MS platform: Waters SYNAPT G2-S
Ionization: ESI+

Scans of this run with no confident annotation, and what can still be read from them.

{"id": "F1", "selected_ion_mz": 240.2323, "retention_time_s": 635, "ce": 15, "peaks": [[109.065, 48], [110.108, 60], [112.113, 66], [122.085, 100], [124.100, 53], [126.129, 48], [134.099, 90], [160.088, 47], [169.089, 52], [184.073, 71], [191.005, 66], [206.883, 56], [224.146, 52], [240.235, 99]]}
Formula: undetermined. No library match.

{"id": "F2", "selected_ion_mz": 298.1869, "retention_time_s": 645, "ce": 15, "peaks": [[121.073, 9], [121.077, 13, "C7H9N2+ (loss of C6H15N3O3)"], [122.084, 14, "C7H10N2+•"], [148.087, 13, "C8H10N3+ (loss of C5H14N2O3)"], [166.098, 31, "C8H12N3O+ (loss of C5H12N2O2)"], [167.099, 12], [178.099, 18], [193.108, 100, "C9H13N4O+ (loss of C4H11NO2)"], [194.089, 10], [194.094, 8], [194.113, 8], [195.125, 13, "C11H17NO2+•"], [239.111, 21], [239.118, 15]]}
Tentative composition C13H24N5O3+.
Possible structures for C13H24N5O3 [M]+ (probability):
  Diphthamide, C[N+](C)(C)C(CCc1nc(CC(N)C(=O)O)c[nH]1)C(N)=O: 0.28
  none of these: 0.72

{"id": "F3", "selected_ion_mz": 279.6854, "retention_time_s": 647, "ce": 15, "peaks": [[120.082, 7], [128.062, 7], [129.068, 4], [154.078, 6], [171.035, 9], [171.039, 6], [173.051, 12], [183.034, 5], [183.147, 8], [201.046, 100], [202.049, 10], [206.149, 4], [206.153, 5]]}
Likely multiply charged ion. Another ion of the same compound would help confirm this. The spectrum may be mixed.

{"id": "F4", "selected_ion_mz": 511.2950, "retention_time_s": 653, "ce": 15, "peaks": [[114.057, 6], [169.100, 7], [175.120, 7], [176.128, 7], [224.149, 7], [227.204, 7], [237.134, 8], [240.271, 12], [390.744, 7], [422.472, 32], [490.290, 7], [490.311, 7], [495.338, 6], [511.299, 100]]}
Likely multiply charged ion. Another ion of the same compound would help confirm this. The spectrum may be mixed.

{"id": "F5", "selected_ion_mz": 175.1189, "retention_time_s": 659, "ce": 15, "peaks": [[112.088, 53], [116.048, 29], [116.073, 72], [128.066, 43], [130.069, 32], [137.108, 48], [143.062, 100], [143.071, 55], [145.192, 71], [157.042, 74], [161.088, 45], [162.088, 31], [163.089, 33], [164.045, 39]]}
Formula: undetermined. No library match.

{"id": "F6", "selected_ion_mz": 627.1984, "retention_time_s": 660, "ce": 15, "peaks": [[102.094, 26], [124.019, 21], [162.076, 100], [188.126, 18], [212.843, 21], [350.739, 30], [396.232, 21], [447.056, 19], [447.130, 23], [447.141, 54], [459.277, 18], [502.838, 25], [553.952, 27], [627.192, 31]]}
Formula: undetermined. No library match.

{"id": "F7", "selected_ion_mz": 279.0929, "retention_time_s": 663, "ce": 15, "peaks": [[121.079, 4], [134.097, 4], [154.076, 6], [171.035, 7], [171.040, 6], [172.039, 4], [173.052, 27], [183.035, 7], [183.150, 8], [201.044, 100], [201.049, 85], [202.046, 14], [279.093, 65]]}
Composition C18H16OP+; not identified further. A better scan would help confirm this. Some main peaks are unassigned, so the spectrum may be mixed. The spectrum may be mixed.

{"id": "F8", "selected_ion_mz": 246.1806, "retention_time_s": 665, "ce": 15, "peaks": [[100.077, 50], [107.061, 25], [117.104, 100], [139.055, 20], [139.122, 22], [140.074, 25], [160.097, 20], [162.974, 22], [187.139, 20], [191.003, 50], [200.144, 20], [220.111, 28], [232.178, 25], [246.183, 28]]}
Fragments with one fitting formula: 160.097 C7H14NO3+. Formula: undetermined. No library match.
